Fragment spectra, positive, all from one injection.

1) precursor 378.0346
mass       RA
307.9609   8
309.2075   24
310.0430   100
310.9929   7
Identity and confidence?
Likely inorganic or metal-containing ion. This scan alone may not settle the call. RT 6.0 min. CE 35.

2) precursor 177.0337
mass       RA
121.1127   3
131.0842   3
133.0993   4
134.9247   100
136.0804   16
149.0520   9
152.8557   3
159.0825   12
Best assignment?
Likely inorganic or metal-containing ion. This scan alone may not settle the call. RT 6.1 min. CE 35.

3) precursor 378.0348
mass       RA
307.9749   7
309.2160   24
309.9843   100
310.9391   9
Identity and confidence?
Likely inorganic or metal-containing ion. RT 6.1 min. CE 35.

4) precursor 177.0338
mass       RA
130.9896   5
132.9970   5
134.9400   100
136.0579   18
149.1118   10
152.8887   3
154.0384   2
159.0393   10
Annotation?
Likely inorganic or metal-containing ion. This scan alone may not settle the call. RT 6.1 min. CE 35.

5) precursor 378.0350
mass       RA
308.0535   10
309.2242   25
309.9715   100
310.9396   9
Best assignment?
Likely inorganic or metal-containing ion. RT 6.1 min. CE 35.

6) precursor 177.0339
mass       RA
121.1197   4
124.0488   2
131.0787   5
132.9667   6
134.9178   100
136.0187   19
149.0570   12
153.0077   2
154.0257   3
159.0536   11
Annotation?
Likely inorganic or metal-containing ion. This scan alone may not settle the call. RT 6.1 min. CE 35.

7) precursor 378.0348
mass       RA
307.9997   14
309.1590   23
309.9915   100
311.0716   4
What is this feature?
Likely inorganic or metal-containing ion. This scan alone may not settle the call. RT 6.1 min. CE 35.

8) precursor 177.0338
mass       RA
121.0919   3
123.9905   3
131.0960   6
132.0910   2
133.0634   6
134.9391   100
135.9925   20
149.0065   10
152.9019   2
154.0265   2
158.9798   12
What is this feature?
Likely inorganic or metal-containing ion. This scan alone may not settle the call. RT 6.2 min. CE 35.

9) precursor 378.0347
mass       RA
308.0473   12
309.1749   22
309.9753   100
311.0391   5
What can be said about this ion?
Likely inorganic or metal-containing ion. This scan alone may not settle the call. RT 6.2 min. CE 35.

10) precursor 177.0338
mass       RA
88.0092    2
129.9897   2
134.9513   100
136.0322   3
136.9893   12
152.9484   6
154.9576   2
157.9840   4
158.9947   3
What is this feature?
Likely inorganic or metal-containing ion. RT 6.2 min. CE 35.

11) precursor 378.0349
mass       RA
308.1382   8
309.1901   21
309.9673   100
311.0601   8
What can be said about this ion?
Likely inorganic or metal-containing ion. This scan alone may not settle the call. RT 6.2 min. CE 35.

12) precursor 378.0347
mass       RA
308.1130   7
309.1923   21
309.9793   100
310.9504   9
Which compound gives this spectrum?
Likely inorganic or metal-containing ion. RT 6.2 min. CE 35.

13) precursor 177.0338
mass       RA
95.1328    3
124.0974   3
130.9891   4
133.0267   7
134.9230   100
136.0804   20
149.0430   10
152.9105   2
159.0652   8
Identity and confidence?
Likely inorganic or metal-containing ion. This scan alone may not settle the call. RT 6.3 min. CE 35.

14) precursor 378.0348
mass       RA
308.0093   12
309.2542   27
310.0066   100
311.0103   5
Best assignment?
Likely inorganic or metal-containing ion. This scan alone may not settle the call. RT 6.3 min. CE 35.

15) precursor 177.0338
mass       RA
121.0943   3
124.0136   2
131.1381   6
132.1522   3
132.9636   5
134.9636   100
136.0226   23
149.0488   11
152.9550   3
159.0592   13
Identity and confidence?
Likely inorganic or metal-containing ion. This scan alone may not settle the call. RT 6.3 min. CE 35.

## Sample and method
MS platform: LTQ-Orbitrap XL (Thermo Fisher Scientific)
This injection: blank injection
Data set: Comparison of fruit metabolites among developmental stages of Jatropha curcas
